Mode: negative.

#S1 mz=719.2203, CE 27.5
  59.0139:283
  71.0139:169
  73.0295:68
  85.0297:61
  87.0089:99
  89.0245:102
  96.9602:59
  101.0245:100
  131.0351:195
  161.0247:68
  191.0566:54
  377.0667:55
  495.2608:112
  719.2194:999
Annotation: Ion formula probably C34H39O17-. Estimated probability 0.59.
Peak assignments: 59.0139 = C2H3O2- | 71.0139 = C3H3O2- | 73.0295 = C3H5O2- | 85.0297 = C4H5O2- | 87.0089 = C3H3O3- | 89.0245 = C3H5O3- | 101.0245 = C4H5O3- | 131.0351 = C5H7O4- | 161.0247 = C9H5O3- | 191.0566 = C7H11O6- | 377.0667 = C21H13O7- | 719.2194 = precursor

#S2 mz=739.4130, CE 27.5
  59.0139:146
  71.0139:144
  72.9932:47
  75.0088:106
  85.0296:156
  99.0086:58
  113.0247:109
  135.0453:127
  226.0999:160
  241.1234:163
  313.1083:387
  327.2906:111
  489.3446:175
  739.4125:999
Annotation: By mass alone: 113.0247 C5H5O3-, 99.0086 C4H3O3-, 85.0296 C4H5O2-, 75.0088 C2H3O3-, 72.9932 C2HO3-, 71.0139 C3H3O2-, 59.0139 C2H3O2-. Commonly read as 113.0247 (hexuronic acid or hexose fragment), though other structures fit. No formula scored well. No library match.

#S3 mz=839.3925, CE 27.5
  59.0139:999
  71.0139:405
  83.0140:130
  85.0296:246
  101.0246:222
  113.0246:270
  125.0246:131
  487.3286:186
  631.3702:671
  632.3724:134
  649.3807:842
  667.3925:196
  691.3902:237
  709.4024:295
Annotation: Ion formula probably C38H63O20-. Estimated probability 0.73.
Peak assignments: 59.0139 = C2H3O2- | 71.0139 = C3H3O2- | 83.0140 = C4H3O2- | 85.0296 = C4H5O2- | 101.0246 = C4H5O3- | 113.0246 = C5H5O3- | 125.0246 = C6H5O3- | 487.3286 = C26H47O8- | 631.3702 = C32H55O12- | 649.3807 = C32H57O13- | 667.3925 = C32H59O14- | 691.3902 = C34H59O14- | 709.4024 = C34H61O15-

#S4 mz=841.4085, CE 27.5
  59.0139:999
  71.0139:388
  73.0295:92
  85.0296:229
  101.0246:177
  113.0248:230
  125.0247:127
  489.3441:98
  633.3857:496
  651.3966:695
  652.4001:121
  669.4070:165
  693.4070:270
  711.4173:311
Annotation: Ion formula probably C38H65O20-. Estimated probability 0.81.
Peak assignments: 59.0139 = C2H3O2- | 71.0139 = C3H3O2- | 73.0295 = C3H5O2- | 85.0296 = C4H5O2- | 101.0246 = C4H5O3- | 113.0248 = C5H5O3- | 125.0247 = C6H5O3- | 489.3441 = C26H49O8- | 633.3857 = C32H57O12- | 651.3966 = C32H59O13- | 669.4070 = C32H61O14- | 693.4070 = C34H61O14- | 711.4173 = C34H63O15-

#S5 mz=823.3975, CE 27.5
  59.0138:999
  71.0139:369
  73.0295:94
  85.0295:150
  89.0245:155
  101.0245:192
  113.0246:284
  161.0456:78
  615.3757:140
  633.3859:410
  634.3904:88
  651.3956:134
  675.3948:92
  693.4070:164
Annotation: Ion formula probably C38H63O19-. Estimated probability 0.56.
Peak assignments: 59.0138 = C2H3O2- | 71.0139 = C3H3O2- | 73.0295 = C3H5O2- | 85.0295 = C4H5O2- | 89.0245 = C3H5O3- | 101.0245 = C4H5O3- | 113.0246 = C5H5O3- | 161.0456 = C6H9O5- | 615.3757 = C32H55O11- | 633.3859 = C32H57O12- | 651.3956 = C32H59O13- | 693.4070 = C34H61O14-

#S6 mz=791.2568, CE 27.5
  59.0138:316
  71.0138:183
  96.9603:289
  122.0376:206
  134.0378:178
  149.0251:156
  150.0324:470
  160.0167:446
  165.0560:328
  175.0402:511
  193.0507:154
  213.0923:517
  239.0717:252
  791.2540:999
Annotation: Ion formula probably C41H43O16-. Estimated probability 0.76.
Peak assignments: 59.0138 = C2H3O2- | 71.0138 = C3H3O2- | 122.0376 = C7H6O2-• | 134.0378 = C8H6O2-• | 149.0251 = C8H5O3- | 150.0324 = C8H6O3-• | 165.0560 = C9H9O3- | 175.0402 = C10H7O3- | 193.0507 = C10H9O4- | 213.0923 = C14H13O2- | 239.0717 = C15H11O3- | 791.2540 = precursor

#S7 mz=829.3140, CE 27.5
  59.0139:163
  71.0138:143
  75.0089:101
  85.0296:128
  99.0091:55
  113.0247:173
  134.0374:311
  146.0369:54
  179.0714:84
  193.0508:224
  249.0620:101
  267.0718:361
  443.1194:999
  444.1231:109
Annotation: By mass alone: 113.0247 C5H5O3-, 99.0091 C4H3O3-, 85.0296 C4H5O2-, 75.0089 C2H3O3-, 71.0138 C3H3O2-, 59.0139 C2H3O2-. Commonly read as 113.0247 (hexuronic acid or hexose fragment), though other structures fit. No formula scored well. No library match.

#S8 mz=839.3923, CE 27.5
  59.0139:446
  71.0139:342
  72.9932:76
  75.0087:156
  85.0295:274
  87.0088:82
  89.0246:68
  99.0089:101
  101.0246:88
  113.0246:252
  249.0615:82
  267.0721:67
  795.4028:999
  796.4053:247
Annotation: Ion formula probably C38H63O20-. Estimated probability 0.61.
Peak assignments: 59.0139 = C2H3O2- | 71.0139 = C3H3O2- | 72.9932 = C2HO3- | 75.0087 = C2H3O3- | 85.0295 = C4H5O2- | 87.0088 = C3H3O3- | 89.0246 = C3H5O3- | 99.0089 = C4H3O3- | 101.0246 = C4H5O3- | 113.0246 = C5H5O3- | 249.0615 = C9H13O8- | 267.0721 = C9H15O9- | 795.4028 = C37H63O18- loss of CO2

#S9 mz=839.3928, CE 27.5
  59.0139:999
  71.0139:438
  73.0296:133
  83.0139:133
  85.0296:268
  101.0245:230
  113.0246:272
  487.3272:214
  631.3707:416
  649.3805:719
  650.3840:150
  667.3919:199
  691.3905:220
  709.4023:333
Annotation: Ion formula probably C38H63O20-. Estimated probability 0.73.
Peak assignments: 59.0139 = C2H3O2- | 71.0139 = C3H3O2- | 73.0296 = C3H5O2- | 83.0139 = C4H3O2- | 85.0296 = C4H5O2- | 101.0245 = C4H5O3- | 113.0246 = C5H5O3- | 487.3272 = C26H47O8- | 631.3707 = C32H55O12- | 649.3805 = C32H57O13- | 667.3919 = C32H59O14- | 691.3905 = C34H59O14- | 709.4023 = C34H61O15-

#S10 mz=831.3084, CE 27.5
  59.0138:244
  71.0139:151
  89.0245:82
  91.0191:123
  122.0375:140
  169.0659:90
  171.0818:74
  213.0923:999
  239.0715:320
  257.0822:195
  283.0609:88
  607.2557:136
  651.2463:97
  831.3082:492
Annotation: By mass alone: 89.0245 C3H5O3-, 71.0139 C3H3O2-, 59.0138 C2H3O2-. No formula scored well. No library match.

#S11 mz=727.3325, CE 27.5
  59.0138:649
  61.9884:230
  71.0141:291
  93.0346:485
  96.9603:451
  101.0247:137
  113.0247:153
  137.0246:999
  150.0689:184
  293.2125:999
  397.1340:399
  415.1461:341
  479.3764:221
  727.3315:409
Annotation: Ion formula probably C33H56ClO15-. Estimated probability 0.51.
Peak assignments: 59.0138 = C2H3O2- | 71.0141 = C3H3O2- | 93.0346 = C6H5O- | 101.0247 = C4H5O3- | 113.0247 = C5H5O3- | 137.0246 = C7H5O3- | 150.0689 = C9H10O2-• | 293.2125 = C18H29O3- | 415.1461 = C15H27O13- | 727.3315 = precursor

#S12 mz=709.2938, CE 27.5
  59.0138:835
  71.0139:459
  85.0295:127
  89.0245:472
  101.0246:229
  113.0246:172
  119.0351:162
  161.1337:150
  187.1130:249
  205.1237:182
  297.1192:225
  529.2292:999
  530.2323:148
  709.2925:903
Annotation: Mass differences fit C6H12O6 to 529.2292. Formula candidates: C31H49O18- (96% of fragment height); C32H45N4O14- (100% of fragment height). Assuming C31H49O18-: fragment formulas: 529.2292 C25H37O12-, 297.1192 C11H21O9-, 205.1237 C13H17O2-, 187.1130 C13H15O-, 161.1337 C12H17-, 119.0351 C4H7O4-, 113.0246 C5H5O3-, 101.0246 C4H5O3-, 89.0245 C3H5O3-, 85.0295 C4H5O2-, 71.0139 C3H3O2-, 59.0138 C2H3O2-. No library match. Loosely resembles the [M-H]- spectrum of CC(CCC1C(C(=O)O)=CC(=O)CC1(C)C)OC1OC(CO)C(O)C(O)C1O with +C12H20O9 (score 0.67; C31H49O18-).

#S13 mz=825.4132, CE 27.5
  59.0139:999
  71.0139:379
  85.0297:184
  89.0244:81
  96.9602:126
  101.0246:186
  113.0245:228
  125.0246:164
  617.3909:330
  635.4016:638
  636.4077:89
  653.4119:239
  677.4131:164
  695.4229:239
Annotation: Ion formula probably C38H65O19-. Estimated probability 0.63.
Peak assignments: 59.0139 = C2H3O2- | 71.0139 = C3H3O2- | 85.0297 = C4H5O2- | 89.0244 = C3H5O3- | 101.0246 = C4H5O3- | 113.0245 = C5H5O3- | 125.0246 = C6H5O3- | 617.3909 = C32H57O11- | 635.4016 = C32H59O12- | 653.4119 = C32H61O13- | 677.4131 = C34H61O13- | 695.4229 = C34H63O14-

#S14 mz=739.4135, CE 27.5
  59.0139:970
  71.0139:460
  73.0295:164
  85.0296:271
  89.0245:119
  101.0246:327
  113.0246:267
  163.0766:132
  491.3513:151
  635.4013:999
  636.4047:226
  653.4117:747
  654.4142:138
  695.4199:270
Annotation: Ion C35H63O16-, likely [M-H]- of C35H64O16; structure open. Estimated probability 0.89.
Peak assignments: 59.0139 = C2H3O2- | 71.0139 = C3H3O2- | 73.0295 = C3H5O2- | 85.0296 = C4H5O2- | 89.0245 = C3H5O3- | 101.0246 = C4H5O3- | 113.0246 = C5H5O3- | 163.0766 = C10H11O2- | 635.4013 = C32H59O12- | 653.4117 = C32H61O13- loss of C3H2O3

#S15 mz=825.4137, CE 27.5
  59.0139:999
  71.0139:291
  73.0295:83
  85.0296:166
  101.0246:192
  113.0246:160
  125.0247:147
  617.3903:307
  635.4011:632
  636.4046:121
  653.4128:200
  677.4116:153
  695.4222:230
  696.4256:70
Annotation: Ion formula probably C38H65O19-. Estimated probability 0.63.
Peak assignments: 59.0139 = C2H3O2- | 71.0139 = C3H3O2- | 73.0295 = C3H5O2- | 85.0296 = C4H5O2- | 101.0246 = C4H5O3- | 113.0246 = C5H5O3- | 125.0247 = C6H5O3- | 617.3903 = C32H57O11- | 635.4011 = C32H59O12- | 653.4128 = C32H61O13- | 677.4116 = C34H61O13- | 695.4222 = C34H63O14-

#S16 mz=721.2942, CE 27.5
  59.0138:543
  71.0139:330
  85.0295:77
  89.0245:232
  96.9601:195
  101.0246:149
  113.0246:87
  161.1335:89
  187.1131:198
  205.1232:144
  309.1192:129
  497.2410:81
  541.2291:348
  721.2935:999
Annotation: By mass alone: 161.1335 C12H17-, 113.0246 C5H5O3-, 101.0246 C4H5O3-, 89.0245 C3H5O3-, 85.0295 C4H5O2-, 71.0139 C3H3O2-, 59.0138 C2H3O2-. Commonly read as 113.0246 (hexuronic acid or hexose fragment), 89.0245 (lactate), though other structures fit. Formula candidates: C33H45N4O14- (94% of fragment height). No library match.

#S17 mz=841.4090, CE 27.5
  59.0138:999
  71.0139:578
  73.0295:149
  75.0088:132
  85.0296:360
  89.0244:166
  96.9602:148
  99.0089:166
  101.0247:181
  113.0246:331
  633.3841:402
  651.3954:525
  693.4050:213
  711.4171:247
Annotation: Ion formula probably C38H65O20-. Estimated probability 0.81.
Peak assignments: 59.0138 = C2H3O2- | 71.0139 = C3H3O2- | 73.0295 = C3H5O2- | 75.0088 = C2H3O3- | 85.0296 = C4H5O2- | 89.0244 = C3H5O3- | 99.0089 = C4H3O3- | 101.0247 = C4H5O3- | 113.0246 = C5H5O3- | 651.3954 = C32H59O13- | 711.4171 = C34H63O15-

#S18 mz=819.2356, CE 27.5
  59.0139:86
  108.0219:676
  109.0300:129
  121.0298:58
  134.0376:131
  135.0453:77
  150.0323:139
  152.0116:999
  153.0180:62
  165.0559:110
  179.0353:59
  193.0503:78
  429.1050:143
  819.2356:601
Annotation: Ion C38H43O20-, likely [M-H]- of C38H44O20; structure open. Estimated probability 0.85.
Chance of each structure for C38H44O20 [M-H]-: COc1cc(C(O)C(CO)Oc2ccc(C=CC(=O)OCC3(O)COC(OC4C(Oc5ccc(O)c(C(=O)O)c5)OC(CO)C(O)C4O)C3O)cc2OC)ccc1O (in silico) (0.19) | something else (0.81)
Peak assignments: 59.0139 = C2H3O2- | 108.0219 = C6H4O2-• | 109.0300 = C6H5O2- | 121.0298 = C7H5O2- | 134.0376 = C8H6O2-• | 135.0453 = C8H7O2- | 150.0323 = C8H6O3-• | 152.0116 = C7H4O4-• | 165.0559 = C9H9O3- | 179.0353 = C9H7O4- | 193.0503 = C10H9O4- | 429.1050 = C18H21O12- | 819.2356 = precursor

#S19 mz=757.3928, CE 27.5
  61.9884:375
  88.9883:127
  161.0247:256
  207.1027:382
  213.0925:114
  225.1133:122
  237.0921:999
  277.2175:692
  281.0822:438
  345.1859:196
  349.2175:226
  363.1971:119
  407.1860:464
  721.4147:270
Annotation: Formula candidates: C40H57N2O12- (88% of fragment height). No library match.

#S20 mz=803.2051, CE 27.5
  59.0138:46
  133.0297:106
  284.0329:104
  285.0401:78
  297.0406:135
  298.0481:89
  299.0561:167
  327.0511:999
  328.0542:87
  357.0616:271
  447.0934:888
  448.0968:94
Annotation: Ion formula probably C37H39O20-. Estimated probability 0.77.
Peak assignments: 59.0138 = C2H3O2- | 133.0297 = C8H5O2- | 284.0329 = C15H8O6-• | 285.0401 = C15H9O6- | 297.0406 = C16H9O6- | 299.0561 = C16H11O6- | 327.0511 = C17H11O7- | 357.0616 = C18H13O8- | 447.0934 = C21H19O11-

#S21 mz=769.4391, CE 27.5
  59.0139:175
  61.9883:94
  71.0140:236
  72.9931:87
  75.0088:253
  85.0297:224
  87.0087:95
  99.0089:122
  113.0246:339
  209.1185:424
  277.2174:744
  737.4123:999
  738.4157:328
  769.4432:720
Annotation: Ion C40H65O14-, likely [M-H]- of C40H66O14; structure open. Estimated probability 0.77.
Peak assignments: 59.0139 = C2H3O2- | 71.0140 = C3H3O2- | 72.9931 = C2HO3- | 75.0088 = C2H3O3- | 85.0297 = C4H5O2- | 87.0087 = C3H3O3- | 99.0089 = C4H3O3- | 113.0246 = C5H5O3- | 209.1185 = C12H17O3- | 277.2174 = C18H29O2- | 737.4123 = C39H61O13- loss of CH4O | 769.4432 = precursor

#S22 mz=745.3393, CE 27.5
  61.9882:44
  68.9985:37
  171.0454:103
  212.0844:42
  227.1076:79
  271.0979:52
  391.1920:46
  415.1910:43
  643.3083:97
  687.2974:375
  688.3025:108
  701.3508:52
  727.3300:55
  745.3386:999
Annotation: Mass differences fit H2O to 727.3300, CO2 to 701.3508. No formula scored well. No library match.

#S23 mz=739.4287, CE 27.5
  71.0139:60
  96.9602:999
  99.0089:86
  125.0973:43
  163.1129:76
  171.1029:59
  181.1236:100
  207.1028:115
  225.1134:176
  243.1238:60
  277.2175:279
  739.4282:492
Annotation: By mass alone: 171.1029 C9H15O3-, 163.1129 C11H15O-, 99.0089 C4H3O3-, 71.0139 C3H3O2-. No formula scored well. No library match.

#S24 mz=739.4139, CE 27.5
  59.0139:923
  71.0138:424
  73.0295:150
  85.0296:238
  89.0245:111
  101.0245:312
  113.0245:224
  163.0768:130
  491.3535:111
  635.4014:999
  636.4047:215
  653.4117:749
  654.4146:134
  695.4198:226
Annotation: Ion C35H63O16-, likely [M-H]- of C35H64O16; structure open. Estimated probability 0.89.
Peak assignments: 59.0139 = C2H3O2- | 71.0138 = C3H3O2- | 73.0295 = C3H5O2- | 85.0296 = C4H5O2- | 89.0245 = C3H5O3- | 101.0245 = C4H5O3- | 113.0245 = C5H5O3- | 163.0768 = C10H11O2- | 635.4014 = C32H59O12- | 653.4117 = C32H61O13- loss of C3H2O3

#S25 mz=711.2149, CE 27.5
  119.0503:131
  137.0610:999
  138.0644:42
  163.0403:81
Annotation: Ion formula probably C32H39O18-. Estimated probability 0.71.
Peak assignments: 119.0503 = C8H7O- | 137.0610 = C8H9O2- | 163.0403 = C9H7O3-

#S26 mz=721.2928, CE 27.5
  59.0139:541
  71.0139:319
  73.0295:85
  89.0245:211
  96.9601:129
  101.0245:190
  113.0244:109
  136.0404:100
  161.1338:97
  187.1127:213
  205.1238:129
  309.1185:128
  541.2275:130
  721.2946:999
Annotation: By mass alone: 161.1338 C12H17-, 113.0244 C5H5O3-, 101.0245 C4H5O3-, 89.0245 C3H5O3-, 73.0295 C3H5O2-, 71.0139 C3H3O2-, 59.0139 C2H3O2-. Commonly read as 113.0244 (hexuronic acid or hexose fragment), 89.0245 (lactate), though other structures fit. No formula scored well. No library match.

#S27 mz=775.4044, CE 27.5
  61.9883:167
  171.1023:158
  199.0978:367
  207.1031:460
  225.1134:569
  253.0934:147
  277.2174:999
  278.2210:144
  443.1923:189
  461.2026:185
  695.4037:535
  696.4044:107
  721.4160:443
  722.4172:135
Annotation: No formula scored well. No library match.

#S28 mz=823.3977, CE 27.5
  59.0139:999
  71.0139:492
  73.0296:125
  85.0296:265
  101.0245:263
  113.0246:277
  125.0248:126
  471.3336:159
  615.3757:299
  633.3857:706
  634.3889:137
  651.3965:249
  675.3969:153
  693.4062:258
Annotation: Ion formula probably C38H63O19-. Estimated probability 0.56.
Peak assignments: 59.0139 = C2H3O2- | 71.0139 = C3H3O2- | 73.0296 = C3H5O2- | 85.0296 = C4H5O2- | 101.0245 = C4H5O3- | 113.0246 = C5H5O3- | 125.0248 = C6H5O3- | 471.3336 = C26H47O7- | 615.3757 = C32H55O11- | 633.3857 = C32H57O12- | 651.3965 = C32H59O13- | 675.3969 = C34H59O13- | 693.4062 = C34H61O14-

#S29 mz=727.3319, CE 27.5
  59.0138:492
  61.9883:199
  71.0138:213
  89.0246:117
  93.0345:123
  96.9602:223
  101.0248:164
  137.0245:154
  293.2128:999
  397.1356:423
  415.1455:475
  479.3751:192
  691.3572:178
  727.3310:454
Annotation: Ion formula probably C33H56ClO15-. Estimated probability 0.51.
Peak assignments: 59.0138 = C2H3O2- | 71.0138 = C3H3O2- | 89.0246 = C3H5O3- | 93.0345 = C6H5O- | 101.0248 = C4H5O3- | 137.0245 = C7H5O3- | 293.2128 = C18H29O3- | 397.1356 = C15H25O12- | 415.1455 = C15H27O13- | 479.3751 = C29H51O5- | 691.3572 = C33H55O15- loss of HCl | 727.3310 = precursor

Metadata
Species named by the depositors: Amorpha fruticosa
Instrument: Q Exactive
Title: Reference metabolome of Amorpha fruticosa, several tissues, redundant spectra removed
